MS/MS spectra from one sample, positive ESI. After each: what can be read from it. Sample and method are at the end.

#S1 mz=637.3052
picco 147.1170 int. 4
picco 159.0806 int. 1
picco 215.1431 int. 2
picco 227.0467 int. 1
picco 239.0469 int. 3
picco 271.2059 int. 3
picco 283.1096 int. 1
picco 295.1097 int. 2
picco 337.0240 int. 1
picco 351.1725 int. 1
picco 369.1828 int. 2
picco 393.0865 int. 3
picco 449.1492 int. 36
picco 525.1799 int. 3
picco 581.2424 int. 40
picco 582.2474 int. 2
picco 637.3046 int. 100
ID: Best ion formula, uncertain: C33H51O8P2+. It comes off at 1765 s.
Peak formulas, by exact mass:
m/z 147.1170 C11H15+
m/z 215.1431 C15H19O+
m/z 239.0469 C11H12O4P+
m/z 271.2059 C19H27O+
m/z 369.1828 C19H30O5P+
m/z 393.0865 C15H23O8P2+
m/z 449.1492 C19H31O8P2+
m/z 525.1799 C25H35O8P2+
m/z 581.2424 C29H43O8P2+ loss of C4H8
m/z 637.3046 C33H51O8P2+ precursor
Possible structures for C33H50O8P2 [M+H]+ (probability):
CC(C)(C)c1ccc(OP2(=O)OCC3(CO2)COP(=O)(Oc2ccc(C(C)(C)C)cc2C(C)(C)C)OC3)c(C(C)(C)C)c1 41%
none of these 59%

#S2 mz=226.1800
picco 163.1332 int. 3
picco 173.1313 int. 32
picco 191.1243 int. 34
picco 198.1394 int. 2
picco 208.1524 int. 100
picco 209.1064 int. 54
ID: Composition C13H24NO2+; not identified further. This scan alone may not settle the call. Much of the strong signal is not assigned to this ion. It comes off at 1772 s.

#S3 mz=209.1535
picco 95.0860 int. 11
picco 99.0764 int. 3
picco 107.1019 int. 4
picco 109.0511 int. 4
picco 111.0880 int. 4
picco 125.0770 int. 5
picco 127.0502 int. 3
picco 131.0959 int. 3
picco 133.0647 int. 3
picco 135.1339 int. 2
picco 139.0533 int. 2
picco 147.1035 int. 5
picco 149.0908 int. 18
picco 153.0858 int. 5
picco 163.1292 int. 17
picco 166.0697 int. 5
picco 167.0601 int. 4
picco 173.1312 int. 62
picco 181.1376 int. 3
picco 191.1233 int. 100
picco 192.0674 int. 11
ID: Best ion formula, uncertain: C13H21O2+. Much of the strong signal is not assigned to this ion. It comes off at 1776 s.

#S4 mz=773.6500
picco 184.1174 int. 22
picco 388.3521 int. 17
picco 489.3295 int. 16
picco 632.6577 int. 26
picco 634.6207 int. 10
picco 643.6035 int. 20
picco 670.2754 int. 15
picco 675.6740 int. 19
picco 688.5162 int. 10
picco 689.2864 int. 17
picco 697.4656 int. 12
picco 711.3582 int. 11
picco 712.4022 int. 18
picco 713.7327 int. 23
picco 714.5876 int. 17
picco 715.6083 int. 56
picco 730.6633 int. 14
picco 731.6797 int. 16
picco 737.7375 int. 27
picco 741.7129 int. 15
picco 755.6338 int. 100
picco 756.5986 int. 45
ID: Best ion formula, uncertain: C45H89O9+. It comes off at 1781 s.

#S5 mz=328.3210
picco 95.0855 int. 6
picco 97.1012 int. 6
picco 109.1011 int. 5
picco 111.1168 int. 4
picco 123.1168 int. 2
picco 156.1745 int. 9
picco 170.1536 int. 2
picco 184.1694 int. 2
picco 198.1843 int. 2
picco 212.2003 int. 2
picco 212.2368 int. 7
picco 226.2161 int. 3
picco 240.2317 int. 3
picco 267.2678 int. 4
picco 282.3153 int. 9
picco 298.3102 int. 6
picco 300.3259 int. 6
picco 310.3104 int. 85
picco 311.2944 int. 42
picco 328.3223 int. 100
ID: [M+H]+ of C20H41NO2; probably NAE 18:0, CCCCCCCCCCCCCCCCCC(=O)NCCO or a near isomer. Likely class: Organonitrogen compounds. It comes off at 1787 s.
Peak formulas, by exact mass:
m/z 95.0855 C7H11+
m/z 97.1012 C7H13+
m/z 109.1011 C8H13+
m/z 111.1168 C8H15+
m/z 156.1745 C10H22N+
m/z 212.2368 C14H30N+
m/z 267.2678 C18H35O+ loss of C2H7NO
m/z 282.3153 C19H40N+ loss of CH2O2
m/z 298.3102 C19H40NO+ loss of CH2O
m/z 300.3259 C19H42NO+ loss of CO
m/z 310.3104 C20H40NO+ loss of H2O
m/z 311.2944 C20H39O2+ loss of NH3
m/z 328.3223 C20H42NO2+ precursor
Possible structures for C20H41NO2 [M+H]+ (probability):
NAE 18:0, CCCCCCCCCCCCCCCCCC(=O)NCCO 71%
none of these 29%

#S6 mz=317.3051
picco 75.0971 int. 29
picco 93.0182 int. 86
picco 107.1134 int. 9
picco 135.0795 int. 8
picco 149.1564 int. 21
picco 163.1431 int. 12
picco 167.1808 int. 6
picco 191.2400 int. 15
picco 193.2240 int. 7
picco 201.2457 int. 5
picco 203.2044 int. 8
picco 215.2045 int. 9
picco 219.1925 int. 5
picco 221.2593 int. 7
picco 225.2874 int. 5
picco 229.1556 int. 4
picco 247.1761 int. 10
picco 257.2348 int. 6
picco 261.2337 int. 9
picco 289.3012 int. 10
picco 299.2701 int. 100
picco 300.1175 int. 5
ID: Composition C19H41O3+; not identified further. This scan alone may not settle the call. Much of the strong signal is not assigned to this ion. It comes off at 1806 s.

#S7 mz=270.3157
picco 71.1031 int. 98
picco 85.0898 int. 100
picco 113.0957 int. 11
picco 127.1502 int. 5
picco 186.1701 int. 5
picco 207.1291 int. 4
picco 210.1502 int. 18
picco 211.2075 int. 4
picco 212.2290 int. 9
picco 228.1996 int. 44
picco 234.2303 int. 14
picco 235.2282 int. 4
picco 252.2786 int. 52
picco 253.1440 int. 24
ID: Composition C18H40N+; not identified further. It comes off at 1812 s.

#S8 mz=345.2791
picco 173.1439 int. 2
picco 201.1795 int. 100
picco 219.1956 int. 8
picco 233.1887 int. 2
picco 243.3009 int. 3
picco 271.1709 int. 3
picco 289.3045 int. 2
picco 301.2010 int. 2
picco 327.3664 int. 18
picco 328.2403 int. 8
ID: Composition C23H37O2+; not identified further. This scan alone may not settle the call. Much of the strong signal is not assigned to this ion. It comes off at 1817 s.

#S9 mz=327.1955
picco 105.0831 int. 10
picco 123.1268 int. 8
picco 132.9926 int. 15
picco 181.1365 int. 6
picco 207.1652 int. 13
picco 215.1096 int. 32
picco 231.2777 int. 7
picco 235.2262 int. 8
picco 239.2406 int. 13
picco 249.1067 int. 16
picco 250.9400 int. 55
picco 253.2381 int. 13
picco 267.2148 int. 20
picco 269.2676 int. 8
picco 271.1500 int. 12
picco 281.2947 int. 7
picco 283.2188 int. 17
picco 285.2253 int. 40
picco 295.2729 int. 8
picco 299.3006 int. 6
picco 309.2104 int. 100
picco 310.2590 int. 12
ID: Composition C21H27O3+; not identified further. This scan alone may not settle the call. It comes off at 1824 s.

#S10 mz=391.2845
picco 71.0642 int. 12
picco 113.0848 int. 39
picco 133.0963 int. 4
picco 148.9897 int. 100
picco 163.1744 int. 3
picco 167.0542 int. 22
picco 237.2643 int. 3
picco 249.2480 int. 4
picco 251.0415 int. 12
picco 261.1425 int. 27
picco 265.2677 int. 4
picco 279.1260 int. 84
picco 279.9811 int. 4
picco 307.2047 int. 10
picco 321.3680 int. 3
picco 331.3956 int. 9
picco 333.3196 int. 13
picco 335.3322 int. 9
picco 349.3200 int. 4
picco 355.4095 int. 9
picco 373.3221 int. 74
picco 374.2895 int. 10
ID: Best ion formula, uncertain: C24H39O4+. Much of the strong signal is not assigned to this ion. It comes off at 1827 s.

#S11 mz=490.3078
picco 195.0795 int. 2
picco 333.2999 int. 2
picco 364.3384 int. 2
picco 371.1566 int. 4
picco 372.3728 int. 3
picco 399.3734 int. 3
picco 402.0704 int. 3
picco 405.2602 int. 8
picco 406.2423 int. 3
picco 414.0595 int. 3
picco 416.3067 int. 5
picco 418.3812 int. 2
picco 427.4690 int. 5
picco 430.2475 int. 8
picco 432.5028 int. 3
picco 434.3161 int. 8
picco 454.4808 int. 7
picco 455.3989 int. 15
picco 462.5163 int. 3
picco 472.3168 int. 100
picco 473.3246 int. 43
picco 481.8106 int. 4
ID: Best ion formula, uncertain: C28H45NO4P+. This ion alone may not settle the call. Much of the strong signal is not assigned to this ion. It comes off at 1833 s.

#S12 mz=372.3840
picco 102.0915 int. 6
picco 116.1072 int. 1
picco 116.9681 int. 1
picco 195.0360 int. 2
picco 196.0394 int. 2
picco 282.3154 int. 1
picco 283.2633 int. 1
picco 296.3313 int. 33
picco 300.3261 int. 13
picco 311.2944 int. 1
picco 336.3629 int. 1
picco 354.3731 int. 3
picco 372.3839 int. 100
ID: Ion C23H50NO2+, likely [M+H]+ of C23H49NO2; structure open. It comes off at 1833 s.
Peak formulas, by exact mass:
m/z 102.0915 C5H12NO+
m/z 282.3154 C19H40N+ loss of C4H10O2
m/z 296.3313 C20H42N+ loss of C3H8O2
m/z 300.3261 C19H42NO+ loss of C4H8O
m/z 354.3731 C23H48NO+ loss of H2O
m/z 372.3839 C23H50NO2+ precursor

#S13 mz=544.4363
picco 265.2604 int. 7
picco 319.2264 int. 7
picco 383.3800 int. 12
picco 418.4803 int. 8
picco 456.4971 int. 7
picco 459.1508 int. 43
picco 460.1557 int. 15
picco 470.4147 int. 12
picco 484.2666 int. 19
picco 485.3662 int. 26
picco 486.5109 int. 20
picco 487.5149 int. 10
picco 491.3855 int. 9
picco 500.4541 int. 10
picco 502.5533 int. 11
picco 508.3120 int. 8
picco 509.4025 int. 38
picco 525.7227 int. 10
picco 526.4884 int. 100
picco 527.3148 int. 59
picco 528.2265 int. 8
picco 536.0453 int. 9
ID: Best ion formula, uncertain: C34H58NO4+. It comes off at 1845 s.

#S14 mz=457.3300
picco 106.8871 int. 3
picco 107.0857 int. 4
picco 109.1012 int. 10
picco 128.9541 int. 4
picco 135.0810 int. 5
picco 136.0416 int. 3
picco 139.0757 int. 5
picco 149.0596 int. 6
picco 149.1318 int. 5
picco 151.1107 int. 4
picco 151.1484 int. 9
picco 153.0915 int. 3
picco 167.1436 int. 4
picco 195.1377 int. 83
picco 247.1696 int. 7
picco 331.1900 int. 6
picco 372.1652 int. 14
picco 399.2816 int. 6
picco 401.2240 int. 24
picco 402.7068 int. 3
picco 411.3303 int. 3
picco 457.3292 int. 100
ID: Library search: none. Ranked ion formulas (unconfirmed): C29H45O4+ (67% of fragment height). Fragments with one fitting formula: 151.1484 C11H19+, 135.0810 C9H11O+, 109.1012 C8H13+, 107.0857 C8H11+. It comes off at 1845 s.

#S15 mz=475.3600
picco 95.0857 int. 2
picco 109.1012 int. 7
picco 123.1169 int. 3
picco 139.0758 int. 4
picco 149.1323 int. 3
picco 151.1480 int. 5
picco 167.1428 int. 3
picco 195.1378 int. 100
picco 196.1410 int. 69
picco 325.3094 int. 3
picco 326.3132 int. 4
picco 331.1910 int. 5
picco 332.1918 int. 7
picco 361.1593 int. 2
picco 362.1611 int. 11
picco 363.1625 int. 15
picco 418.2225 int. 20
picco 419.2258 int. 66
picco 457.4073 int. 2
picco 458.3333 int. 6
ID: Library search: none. No confident formula. Fragments with one fitting formula: 151.1480 C11H19+, 109.1012 C8H13+. It comes off at 1848 s.

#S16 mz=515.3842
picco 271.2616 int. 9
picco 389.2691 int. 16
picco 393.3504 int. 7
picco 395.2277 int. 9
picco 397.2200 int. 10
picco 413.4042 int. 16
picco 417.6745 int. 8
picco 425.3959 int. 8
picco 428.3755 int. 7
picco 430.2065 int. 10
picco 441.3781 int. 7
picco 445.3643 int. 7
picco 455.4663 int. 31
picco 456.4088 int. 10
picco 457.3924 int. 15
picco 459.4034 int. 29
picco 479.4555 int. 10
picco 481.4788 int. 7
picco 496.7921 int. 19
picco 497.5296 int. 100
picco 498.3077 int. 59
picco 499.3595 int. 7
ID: Best ion formula, uncertain: C31H51N2O4+. This scan alone may not settle the call. Much of the strong signal is not assigned to this ion. It comes off at 1856 s.

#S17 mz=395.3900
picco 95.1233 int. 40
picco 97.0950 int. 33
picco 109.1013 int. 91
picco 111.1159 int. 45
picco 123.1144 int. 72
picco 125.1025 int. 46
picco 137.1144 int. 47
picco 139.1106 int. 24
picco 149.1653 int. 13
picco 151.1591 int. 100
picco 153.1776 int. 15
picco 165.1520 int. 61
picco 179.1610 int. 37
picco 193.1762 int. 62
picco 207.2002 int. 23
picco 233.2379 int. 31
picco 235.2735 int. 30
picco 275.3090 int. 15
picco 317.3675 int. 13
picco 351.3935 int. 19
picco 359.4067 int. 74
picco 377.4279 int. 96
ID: Composition C26H51O2+; not identified further. This scan alone may not settle the call. Much of the strong signal is not assigned to this ion. It comes off at 1861 s.

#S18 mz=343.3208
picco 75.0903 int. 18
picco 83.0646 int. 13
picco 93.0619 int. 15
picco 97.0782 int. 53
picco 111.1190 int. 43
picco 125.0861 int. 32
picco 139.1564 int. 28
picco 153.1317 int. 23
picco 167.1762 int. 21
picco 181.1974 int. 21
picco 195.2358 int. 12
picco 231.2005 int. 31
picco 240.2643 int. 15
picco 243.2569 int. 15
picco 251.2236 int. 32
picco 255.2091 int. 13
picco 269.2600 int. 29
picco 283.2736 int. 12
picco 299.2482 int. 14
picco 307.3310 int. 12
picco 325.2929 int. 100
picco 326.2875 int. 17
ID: Best ion formula, uncertain: C21H43O3+. Much of the strong signal is not assigned to this ion. It comes off at 1862 s.

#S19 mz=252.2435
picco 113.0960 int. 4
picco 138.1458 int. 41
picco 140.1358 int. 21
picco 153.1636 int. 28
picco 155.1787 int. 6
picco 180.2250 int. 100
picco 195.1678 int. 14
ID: Composition C15H30N3+; not identified further. This scan alone may not settle the call. Much of the strong signal is not assigned to this ion. It comes off at 1865 s.

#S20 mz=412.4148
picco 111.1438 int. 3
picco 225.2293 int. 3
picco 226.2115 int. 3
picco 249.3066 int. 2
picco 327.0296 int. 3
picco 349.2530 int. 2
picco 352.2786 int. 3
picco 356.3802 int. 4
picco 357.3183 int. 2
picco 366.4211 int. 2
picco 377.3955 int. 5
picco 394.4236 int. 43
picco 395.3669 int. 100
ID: Best ion formula, uncertain: C26H54NO2+. Much of the strong signal is not assigned to this ion. It comes off at 1871 s.

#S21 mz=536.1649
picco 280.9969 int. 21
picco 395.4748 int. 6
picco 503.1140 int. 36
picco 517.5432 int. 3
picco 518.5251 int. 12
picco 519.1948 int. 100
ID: Reads as siloxane background ion. This scan alone may not settle the call. It comes off at 1880 s.

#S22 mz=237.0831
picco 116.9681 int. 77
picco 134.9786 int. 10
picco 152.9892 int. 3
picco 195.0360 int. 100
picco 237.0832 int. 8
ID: Reads as calcium adduct ion (CaC8H21O3S+). It comes off at 1885 s.

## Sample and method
Source: Homo sapiens
Mass spectrometer: LTQ Orbitrap Velos
Method: lipidomics, positive mode, LTQ Orbitrap Velos, HSS T3 column
Material: primary human airway epithelial cells
Time: 36 h
Extract: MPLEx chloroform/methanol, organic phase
Treatment: mock infection
Data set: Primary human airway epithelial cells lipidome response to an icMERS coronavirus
